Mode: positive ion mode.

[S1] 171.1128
strong (>30%): 72.0811 [C4H10N+] 148.9771 89.0710 [C3H9N2O+] 130.9665 171.1129 [C8H15N2O2+ precursor] 72.0446 [C3H6NO+] 88.9527 98.0965 [C6H12N+]
medium (5-30%): 126.0914 [C7H12NO+] 143.1179 [C7H15N2O+] 125.9611 84.9599 147.9453 107.9505 83.0857 [C6H11+] 55.0548 [C4H7+] 100.0758 [C5H10NO+] 89.9399 147.9692 111.0441 [C6H7O2+] 97.0077 129.9344 148.0183 102.9702 69.0701 [C5H9+] 97.0648 [C6H9O+]
weak (<5%): 124.0757 [C7H10NO+] 88.9080
Call: Ion C8H15N2O2+, likely [M+H]+ of C8H14N2O2; structure open. tR 53 s.
Possible structures for C8H14N2O2 [M+H]+ (probability): 2-methyl-5-propan-2-yl-2,5-dihydropyrazine-3,6-diol, CC1N=C(O)C(C(C)C)N=C1O (0.48); none of these (0.52)

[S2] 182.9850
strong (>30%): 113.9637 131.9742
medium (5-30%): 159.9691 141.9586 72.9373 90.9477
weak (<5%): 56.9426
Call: Likely inorganic or metal-containing ion. tR 44 s.

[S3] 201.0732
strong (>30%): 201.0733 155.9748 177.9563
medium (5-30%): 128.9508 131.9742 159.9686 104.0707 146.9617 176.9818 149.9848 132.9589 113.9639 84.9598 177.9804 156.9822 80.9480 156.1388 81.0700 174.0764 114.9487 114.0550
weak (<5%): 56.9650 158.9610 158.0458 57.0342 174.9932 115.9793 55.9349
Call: Likely inorganic or metal-containing ion. tR 46 s.

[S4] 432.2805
strong (>30%): 89.0597 [C4H9O2+ from *CCOCCO] 133.0861 [C6H13O3+ from *CCOCCOCCO]
medium (5-30%): 177.1122 [C8H17O4+ from *CCOCCOCCOCCO] 415.2523 [C18H39O10+] 87.0438 [C4H7O2+]
weak (<5%): 306.3607 381.2518 345.8402 141.9495 355.4093 72.0811
Call: Likely Nonaethylene glycol, OCCOCCOCCOCCOCCOCCOCCOCCOCCO (C18H38O10, [M+NH4]+). tR 53 s.
Possible structures for C18H38O10 [M+NH4]+ (probability): Nonaethylene glycol, OCCOCCOCCOCCOCCOCCOCCOCCOCCO (0.87); none of these (0.13)

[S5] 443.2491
strong (>30%): 73.0286 [C3H5O2+] 89.0597 [C4H9O2+] 133.0858 [C6H13O3+]
medium (5-30%): 184.0726 [C9H12O4+•] 104.1072 152.0569 177.1120 [C8H17O4+]
weak (<5%): 394.1590 429.9895 93.9950 115.8596 250.0922
Call: Ion C19H39O11+, likely [M+H]+ of C19H38O11; structure open. tR 45 s.
Possible structures for C19H38O11 [M+H]+ (probability): O=COCCOCCOCCOCCOCCOCCOCCOCCOCCO (in silico) (0.17); O=C(O)CCOCCOCCOCCOCCOCCOCCOCCOCCO (0.05); none of these (0.78)

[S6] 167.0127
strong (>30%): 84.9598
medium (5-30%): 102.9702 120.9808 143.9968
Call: Likely inorganic or metal-containing ion. tR 45 s.

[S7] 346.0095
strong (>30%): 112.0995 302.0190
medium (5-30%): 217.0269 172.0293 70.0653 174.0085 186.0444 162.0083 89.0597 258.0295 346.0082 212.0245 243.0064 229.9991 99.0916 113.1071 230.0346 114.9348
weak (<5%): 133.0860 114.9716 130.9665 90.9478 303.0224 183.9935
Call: Mass differences fit CO2 to 302.0190. Small ions: 113.1071 C6H13N2+, 99.0916 C5H11N2+, 89.0597 C4H9O2+, 70.0653 C4H8N+. tR 45 s.

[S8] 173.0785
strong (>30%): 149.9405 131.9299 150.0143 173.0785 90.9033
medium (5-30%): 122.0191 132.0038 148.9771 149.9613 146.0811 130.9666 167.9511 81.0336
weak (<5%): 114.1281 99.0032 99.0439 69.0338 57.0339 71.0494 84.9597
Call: Best ion formula, uncertain: C6H14NaO4+. Some main peaks are unassigned, so the spectrum may be mixed. tR 54 s.

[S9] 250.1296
strong (>30%): 250.1297 [C11H16N5O2+ precursor] 136.0618 [C5H6N5+]
medium (5-30%): 137.0458 [C5H5N4O+] 226.9230 73.0286 [C3H5O2+] 232.9277
weak (<5%): 97.0648 [C6H9O+] 224.9285 84.9597 158.9273 86.0966
Call: Ion C11H16N5O2+, likely [M+H]+ of C11H15N5O2; structure open. tR 53 s.

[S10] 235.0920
strong (>30%): 102.0549 [C4H8NO2+] 160.0602 [C6H10NO4+]
medium (5-30%): 113.9638 235.0927 [C8H15N2O6+ precursor] 56.0499 [C3H6N+] 132.0655 [C5H10NO3+] 189.0868 [C7H13N2O4+] 217.0827 [C8H13N2O5+] 109.0284 [C6H5O2+] 207.0533 179.1068 84.9597 211.9405 57.0702 [C4H9+] 131.9743 87.0440 [C4H7O2+] 89.0595 [C4H9O2+] 193.9288
weak (<5%): 103.0391 [C4H7O3+] 88.0213 74.0601 163.0280 99.0440 127.0389 94.8709 104.0704
Call: Tentatively Ethylenediaminetriacetic acid, O=C(O)CNCCN(CC(=O)O)CC(=O)O (C8H14N2O6, [M+H]+). Likely class: Carboxylic acids and derivatives. tR 47 s.
Possible structures for C8H14N2O6 [M+H]+ (probability): Ethylenediaminetriacetic acid, O=C(O)CNCCN(CC(=O)O)CC(=O)O (0.69); none of these (0.31)

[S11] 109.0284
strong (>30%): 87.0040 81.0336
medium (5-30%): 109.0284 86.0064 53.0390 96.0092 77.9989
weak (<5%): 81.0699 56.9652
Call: The ion is C6H5O2+. Some main peaks are unassigned, so the spectrum may be mixed. tR 50 s.

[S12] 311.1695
strong (>30%): 89.0597 [C4H9O2+ from *CCOCCO] 73.0287 [C3H5O2+] 133.0860 [C6H13O3+ from *CCOCCOCCO]
medium (5-30%): 177.1123 [C8H17O4+ from *CCOCCOCCOCCO] 283.1747 [C12H27O7+] 280.1292 239.1488 [C10H23O6+]
weak (<5%): 137.0455 288.9282 117.0554
Call: Likely O=COCCOCCOCCOCCOCCOCCO (C13H26O8, [M+H]+). tR 53 s.
Possible structures for C13H26O8 [M+H]+ (probability): O=COCCOCCOCCOCCOCCOCCO (0.71); O=C(O)CCOCCOCCOCCOCCOCCO (0.03); none of these (0.26)

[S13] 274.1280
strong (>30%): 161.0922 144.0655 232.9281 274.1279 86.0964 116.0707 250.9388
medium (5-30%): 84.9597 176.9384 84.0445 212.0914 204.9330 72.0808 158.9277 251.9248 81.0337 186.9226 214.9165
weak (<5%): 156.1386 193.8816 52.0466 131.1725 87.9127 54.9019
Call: The ion is C12H20NO6+. A better scan would help confirm this. tR 49 s.

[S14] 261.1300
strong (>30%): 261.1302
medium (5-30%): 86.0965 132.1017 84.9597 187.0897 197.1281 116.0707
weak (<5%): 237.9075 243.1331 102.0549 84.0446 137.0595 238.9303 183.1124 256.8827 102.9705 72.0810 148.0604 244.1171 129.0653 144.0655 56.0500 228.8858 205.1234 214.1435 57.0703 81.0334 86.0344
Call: Small ions: 132.1017 C6H14NO2+, 129.0653 C5H9N2O2+, 81.0334 C5H5O+, 57.0703 C4H9+, 56.0500 C3H6N+. tR 46 s.

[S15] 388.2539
strong (>30%): 89.0597 [C4H9O2+ from *CCOCCO] 133.0860 [C6H13O3+ from *CCOCCOCCO]
medium (5-30%): 371.2284 [C16H35O9+] 177.1116 [C8H17O4+ from *CCOCCOCCOCCO] 87.0440 [C4H7O2+]
Call: Likely Octaethylene glycol, OCCOCCOCCOCCOCCOCCOCCOCCO (C16H34O9, [M+NH4]+). Likely class: Organooxygen compounds. tR 49 s.
Possible structures for C16H34O9 [M+NH4]+ (probability): Octaethylene glycol, OCCOCCOCCOCCOCCOCCOCCOCCO (0.90); none of these (0.10)

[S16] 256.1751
strong (>30%): 89.0598 [C4H9O2+] 133.0860 [C6H13O3+] 239.1487 [C10H23O6+] 232.9274
medium (5-30%): 250.9388 84.9598 176.9382 204.9332 177.1119 [C8H17O4+] 158.9283 87.0442 [C4H7O2+]
weak (<5%): 151.0969 214.9183 194.9486 222.9442
Call: Tentatively pentaethylene glycol, OCCOCCOCCOCCOCCO (C10H22O6, [M+NH4]+). tR 52 s.
Possible structures for C10H22O6 [M+NH4]+ (probability): pentaethylene glycol, OCCOCCOCCOCCOCCO (0.66); none of these (0.34)

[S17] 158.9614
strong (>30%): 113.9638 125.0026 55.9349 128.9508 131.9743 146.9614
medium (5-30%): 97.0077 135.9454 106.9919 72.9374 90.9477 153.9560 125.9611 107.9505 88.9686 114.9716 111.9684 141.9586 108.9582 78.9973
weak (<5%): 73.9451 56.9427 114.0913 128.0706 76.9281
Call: Likely inorganic or metal-containing ion. tR 54 s.

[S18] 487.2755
strong (>30%): 73.0287 [C3H5O2+] 89.0598 [C4H9O2+] 133.0857 [C6H13O3+]
medium (5-30%): 184.0735 338.8404 214.8110 55.9575
weak (<5%): 52.0428
Call: Best ion formula, uncertain: C21H43O12+. tR 54 s.
Possible structures for C21H42O12 [M+H]+ (probability): O=COCCOCCOCCOCCOCCOCCOCCOCCOCCOCCO (in silico) (0.14); none of these (0.86)

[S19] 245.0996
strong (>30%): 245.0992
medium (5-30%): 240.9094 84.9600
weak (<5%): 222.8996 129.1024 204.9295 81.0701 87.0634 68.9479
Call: Small ions: 129.1024 C6H13N2O+, 81.0701 C6H9+. tR 46 s.

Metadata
Source given for the study: environmental samples
Instrument: Q Exactive
Preparation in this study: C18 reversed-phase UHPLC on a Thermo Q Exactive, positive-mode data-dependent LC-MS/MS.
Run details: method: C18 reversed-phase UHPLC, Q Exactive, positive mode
Project: EMP 500 Metabolomics
